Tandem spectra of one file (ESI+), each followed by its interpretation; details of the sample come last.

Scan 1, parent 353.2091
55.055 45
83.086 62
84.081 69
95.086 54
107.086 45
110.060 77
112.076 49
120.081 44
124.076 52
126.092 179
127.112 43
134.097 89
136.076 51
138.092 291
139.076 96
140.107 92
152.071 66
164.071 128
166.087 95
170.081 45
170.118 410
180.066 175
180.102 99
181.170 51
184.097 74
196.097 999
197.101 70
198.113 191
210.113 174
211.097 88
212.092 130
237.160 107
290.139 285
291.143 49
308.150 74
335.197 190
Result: Likely formula C18H28N2O5 ([M+H]+, ion C18H29N2O5+). Estimated probability 0.75. Eluted at 3.0 min.
Annotated peaks: 335.197 C18H27N2O4+ (H2O lost); 308.150 C16H22NO5+ (C2H7N lost); 290.139 C16H20NO4+ (C2H9NO lost); 237.160 C13H21N2O2+; 212.092 C10H14NO4+; 211.097 C11H15O4+; 210.113 C11H16NO3+; 198.113 C10H16NO3+; 196.097 C10H14NO3+; 184.097 C9H14NO3+; 181.170 C11H21N2+; 180.102 C10H14NO2+; 180.066 C9H10NO3+; 170.118 C9H16NO2+; 170.081 C8H12NO3+; 166.087 C9H12NO2+; 164.071 C9H10NO2+; 152.071 C8H10NO2+; 140.107 C8H14NO+; 139.076 C8H11O2+; 138.092 C8H12NO+; 136.076 C8H10NO+; 134.097 C9H12N+; 127.112 C8H15O+; 126.092 C7H12NO+; 124.076 C7H10NO+; 120.081 C8H10N+; 112.076 C6H10NO+; 110.060 C6H8NO+; 107.086 C8H11+; 95.086 C7H11+; 84.081 C5H10N+; 83.086 C6H11+; 55.055 C4H7+

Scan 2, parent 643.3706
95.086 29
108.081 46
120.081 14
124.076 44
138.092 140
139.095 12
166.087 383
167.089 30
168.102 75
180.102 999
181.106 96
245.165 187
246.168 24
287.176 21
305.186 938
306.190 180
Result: Low-mass fragments fit 138.092 C8H12NO+. Ranked ion formulas (unconfirmed): C34H51N4O8+, score 0.16. Eluted at 3.2 min.

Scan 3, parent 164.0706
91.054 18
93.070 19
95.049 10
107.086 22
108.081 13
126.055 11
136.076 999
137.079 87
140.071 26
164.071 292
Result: Composition C9H10NO2+; not identified further. This scan alone may not settle the call. Estimated probability 0.93. Eluted at 3.1 min.
Annotated peaks: 164.071 precursor; 136.076 C8H10NO+ (CO lost)

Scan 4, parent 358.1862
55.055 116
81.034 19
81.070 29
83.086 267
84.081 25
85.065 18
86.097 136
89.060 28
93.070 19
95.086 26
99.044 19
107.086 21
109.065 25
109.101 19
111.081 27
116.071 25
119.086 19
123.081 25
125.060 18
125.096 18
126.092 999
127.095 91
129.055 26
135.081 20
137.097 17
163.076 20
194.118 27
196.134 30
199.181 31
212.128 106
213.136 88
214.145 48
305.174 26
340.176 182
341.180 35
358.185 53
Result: Best ion formula, uncertain: C17H28NO7+. This scan alone may not settle the call. Estimated probability 0.77. Eluted at 3.0 min.
Annotated peaks: 358.185 precursor; 340.176 C17H26NO6+ (H2O lost); 214.145 C11H20NO3+; 212.128 C11H18NO3+; 126.092 C7H12NO+; 86.097 C5H12N+; 83.086 C6H11+; 55.055 C4H7+

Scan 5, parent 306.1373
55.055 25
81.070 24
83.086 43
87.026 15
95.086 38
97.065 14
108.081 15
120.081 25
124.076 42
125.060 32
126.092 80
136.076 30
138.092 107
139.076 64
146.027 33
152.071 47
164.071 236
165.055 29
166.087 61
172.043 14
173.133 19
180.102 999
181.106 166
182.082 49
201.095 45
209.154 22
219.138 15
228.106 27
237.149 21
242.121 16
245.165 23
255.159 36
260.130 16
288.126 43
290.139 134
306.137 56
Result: Best ion formula, uncertain: C13H24NO5S+. This spectrum alone may not be enough to confirm it. Estimated probability 0.63. Eluted at 3.0 min.
Annotated peaks: 306.137 precursor; 288.126 C13H22NO4S+ (H2O lost); 201.095 C10H17O2S+; 182.082 C9H12NO3+; 180.102 C10H14NO2+; 166.087 C9H12NO2+; 164.071 C9H10NO2+; 152.071 C8H10NO2+; 139.076 C8H11O2+; 138.092 C8H12NO+; 126.092 C7H12NO+; 124.076 C7H10NO+; 83.086 C6H11+

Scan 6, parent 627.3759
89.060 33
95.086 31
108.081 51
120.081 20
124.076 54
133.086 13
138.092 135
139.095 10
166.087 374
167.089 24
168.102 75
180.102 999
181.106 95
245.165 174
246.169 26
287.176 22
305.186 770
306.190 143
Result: Low-mass fragments fit 138.092 C8H12NO+, 124.076 C7H10NO+, 108.081 C7H10N+. Ranked ion formulas (unconfirmed): C34H51N4O7+, score 0.21. Eluted at 3.1 min.

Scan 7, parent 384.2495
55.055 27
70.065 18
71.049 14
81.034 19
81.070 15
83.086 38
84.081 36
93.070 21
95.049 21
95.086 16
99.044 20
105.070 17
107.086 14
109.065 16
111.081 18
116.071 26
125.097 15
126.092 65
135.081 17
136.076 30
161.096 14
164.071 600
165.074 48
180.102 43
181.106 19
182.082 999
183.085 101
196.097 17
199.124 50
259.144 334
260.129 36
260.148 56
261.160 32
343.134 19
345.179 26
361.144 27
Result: Best ion formula, uncertain: C19H34N3O5+. This scan alone may not settle the call. Estimated probability 0.73. Eluted at 3.1 min.
Annotated peaks: 199.124 C13H15N2+; 182.082 C9H12NO3+; 180.102 C10H14NO2+; 164.071 C9H10NO2+; 126.092 C7H12NO+

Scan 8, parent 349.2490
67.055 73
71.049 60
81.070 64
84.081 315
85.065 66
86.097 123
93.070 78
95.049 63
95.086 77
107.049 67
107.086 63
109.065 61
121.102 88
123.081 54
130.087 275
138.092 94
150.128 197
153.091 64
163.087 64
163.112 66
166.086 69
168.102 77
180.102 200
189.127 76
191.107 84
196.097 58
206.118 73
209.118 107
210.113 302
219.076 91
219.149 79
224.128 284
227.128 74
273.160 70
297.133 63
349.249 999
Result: Ranked ion formulas (unconfirmed): C20H33N2O3+, score 0.80. The first would be C20H32N2O3 as [M+H]+. Assuming C20H33N2O3+: fragment formulas: 224.128 C12H18NO3+, 219.149 C13H19N2O+, 210.113 C11H16NO3+, 209.118 C12H17O3+, 206.118 C12H16NO2+, 196.097 C10H14NO3+, 191.107 C12H15O2+, 189.127 C13H17O+, 180.102 C10H14NO2+, 168.102 C9H14NO2+, 166.086 C9H12NO2+, 163.112 C11H15O+, 163.087 C9H11N2O+, 153.091 C9H13O2+, 150.128 C10H16N+, 138.092 C8H12NO+, 130.087 C6H12NO2+, 123.081 C8H11O+, 121.102 C9H13+, 109.065 C7H9O+, 107.086 C8H11+, 107.049 C7H7O+, 95.086 C7H11+, 95.049 C6H7O+, 93.070 C7H9+, 86.097 C5H12N+, 85.065 C5H9O+, 84.081 C5H10N+, 81.070 C6H9+, 71.049 C4H7O+, 67.055 C5H7+. Eluted at 3.0 min.

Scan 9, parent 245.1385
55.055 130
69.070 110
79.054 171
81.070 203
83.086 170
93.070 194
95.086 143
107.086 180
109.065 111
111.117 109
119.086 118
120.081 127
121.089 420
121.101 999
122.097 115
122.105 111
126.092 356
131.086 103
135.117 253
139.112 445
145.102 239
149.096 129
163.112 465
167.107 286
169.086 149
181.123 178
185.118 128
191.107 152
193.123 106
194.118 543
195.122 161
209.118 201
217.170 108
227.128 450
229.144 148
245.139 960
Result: Precursor loses H2O to 227.128, 2 H2O to 209.118, CH2O2 + H2O to 181.123, C6H10O5 to 83.086. Low-mass fragments fit 139.112 C9H15O+, 135.117 C10H15+, 126.092 C7H12NO+, 122.097 C8H12N+, 121.101 C9H13+, 120.081 C8H10N+, 111.117 C8H15+, 109.065 C7H9O+, 107.086 C8H11+, 95.086 C7H11+, 93.070 C7H9+, 83.086 C6H11+, 81.070 C6H9+, 79.054 C6H7+, 69.070 C5H9+, 55.055 C4H7+. Eluted at 3.2 min.

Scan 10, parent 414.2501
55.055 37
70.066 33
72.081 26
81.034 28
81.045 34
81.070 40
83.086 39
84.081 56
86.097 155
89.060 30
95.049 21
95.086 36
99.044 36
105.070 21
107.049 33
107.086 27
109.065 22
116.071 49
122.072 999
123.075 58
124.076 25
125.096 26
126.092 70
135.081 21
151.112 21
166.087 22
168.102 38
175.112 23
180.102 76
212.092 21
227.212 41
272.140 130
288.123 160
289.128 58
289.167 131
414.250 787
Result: Low-mass fragments fit 126.092 C7H12NO+, 122.072 C6H8N3+, 86.097 C5H12N+, 84.081 C5H10N+. Ranked ion formulas (unconfirmed): C22H32N5O3+, score 0.49. Eluted at 3.1 min.

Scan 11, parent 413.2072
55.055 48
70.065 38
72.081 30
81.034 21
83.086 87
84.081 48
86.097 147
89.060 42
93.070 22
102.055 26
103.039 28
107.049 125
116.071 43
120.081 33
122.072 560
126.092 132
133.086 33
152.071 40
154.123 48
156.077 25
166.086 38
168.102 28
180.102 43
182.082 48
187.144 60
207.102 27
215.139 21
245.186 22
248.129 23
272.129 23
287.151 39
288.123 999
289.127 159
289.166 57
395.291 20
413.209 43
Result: Best ion formula, uncertain: C23H29N2O5+. Estimated probability 0.58. Eluted at 3.0 min.
Annotated peaks: 413.209 precursor; 288.123 C16H18NO4+; 187.144 C9H19N2O2+; 182.082 C9H12NO3+; 180.102 C10H14NO2+; 154.123 C9H16NO+; 152.071 C8H10NO2+; 126.092 C7H12NO+; 116.071 C5H10NO2+; 107.049 C7H7O+; 86.097 C5H12N+; 84.081 C5H10N+; 83.086 C6H11+; 55.055 C4H7+

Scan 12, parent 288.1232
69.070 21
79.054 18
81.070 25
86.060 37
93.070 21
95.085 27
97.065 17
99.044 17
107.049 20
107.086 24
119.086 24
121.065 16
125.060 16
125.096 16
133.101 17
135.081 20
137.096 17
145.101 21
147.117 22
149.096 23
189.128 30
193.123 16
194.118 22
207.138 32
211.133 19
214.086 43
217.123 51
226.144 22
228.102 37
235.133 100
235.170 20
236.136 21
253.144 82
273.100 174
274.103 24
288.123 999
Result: Best ion formula, uncertain: C16H18NO4+. Estimated probability 0.82. Eluted at 3.1 min.
Annotated peaks: 288.123 precursor; 273.100 C15H15NO4+•; 228.102 C14H14NO2+ (C2H4O2 lost); 217.123 C14H17O2+ (C2HNO2 lost); 214.086 C13H12NO2+ (C3H6O2 lost); 189.128 C13H17O+ (C3HNO3 lost); 149.096 C10H13O+; 147.117 C11H15+; 145.101 C11H13+; 137.096 C9H13O+; 135.081 C9H11O+; 133.101 C10H13+; 125.096 C8H13O+; 125.060 C7H9O2+; 121.065 C8H9O+; 119.086 C9H11+; 107.086 C8H11+; 107.049 C7H7O+; 99.044 C5H7O2+; 97.065 C6H9O+; 95.085 C7H11+; 93.070 C7H9+; 86.060 C4H8NO+; 81.070 C6H9+; 79.054 C6H7+; 69.070 C5H9+

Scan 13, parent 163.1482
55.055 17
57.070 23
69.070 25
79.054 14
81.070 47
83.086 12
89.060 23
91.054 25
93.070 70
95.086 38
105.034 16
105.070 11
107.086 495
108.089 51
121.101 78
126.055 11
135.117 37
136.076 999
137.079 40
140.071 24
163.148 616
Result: Composition C12H19+; not identified further. Eluted at 3.1 min.

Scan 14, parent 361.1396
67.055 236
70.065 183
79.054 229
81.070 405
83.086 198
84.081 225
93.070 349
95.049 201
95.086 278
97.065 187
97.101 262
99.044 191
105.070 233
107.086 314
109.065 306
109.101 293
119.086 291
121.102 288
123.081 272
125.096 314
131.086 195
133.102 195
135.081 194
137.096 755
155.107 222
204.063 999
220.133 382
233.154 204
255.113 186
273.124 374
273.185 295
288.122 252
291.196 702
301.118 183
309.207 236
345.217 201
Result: Precursor loses C2H4O2 to 301.118. Low-mass fragments fit 155.107 C9H15O2+, 137.096 C9H13O+, 135.081 C9H11O+, 133.102 C10H13+, 131.086 C10H11+, 125.096 C8H13O+, 123.081 C8H11O+, 121.102 C9H13+, 119.086 C9H11+, 109.101 C8H13+, 109.065 C7H9O+, 107.086 C8H11+, 105.070 C8H9+, 99.044 C5H7O2+, 97.101 C7H13+, 97.065 C6H9O+, 95.086 C7H11+, 95.049 C6H7O+, 93.070 C7H9+, 84.081 C5H10N+, 83.086 C6H11+, 81.070 C6H9+, 79.054 C6H7+, 70.065 C4H8N+, 67.055 C5H7+. Eluted at 3.1 min.

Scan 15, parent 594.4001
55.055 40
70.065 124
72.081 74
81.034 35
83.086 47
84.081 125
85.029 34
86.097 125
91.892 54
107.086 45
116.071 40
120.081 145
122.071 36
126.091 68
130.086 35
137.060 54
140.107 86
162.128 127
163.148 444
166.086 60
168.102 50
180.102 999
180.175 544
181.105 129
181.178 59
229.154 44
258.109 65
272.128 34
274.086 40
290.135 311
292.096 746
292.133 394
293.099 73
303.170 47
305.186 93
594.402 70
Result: Best ion formula, uncertain: C33H56NO8+. This spectrum alone may not be enough to confirm it. Estimated probability 0.66. Eluted at 3.1 min.
Annotated peaks: 594.402 precursor; 292.133 C19H18NO2+; 292.096 C18H14NO3+; 180.175 C12H22N+; 180.102 C10H14NO2+; 168.102 C9H14NO2+; 166.086 C9H12NO2+; 163.148 C12H19+; 162.128 C11H16N+; 137.060 C8H9O2+; 107.086 C8H11+; 83.086 C6H11+; 55.055 C4H7+

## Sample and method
Organism or sample type: Homo sapiens
MS platform: Q Exactive
Study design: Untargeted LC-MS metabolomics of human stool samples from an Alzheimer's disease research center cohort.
Material: stool
Title: U19 Stanford ADRC Samples
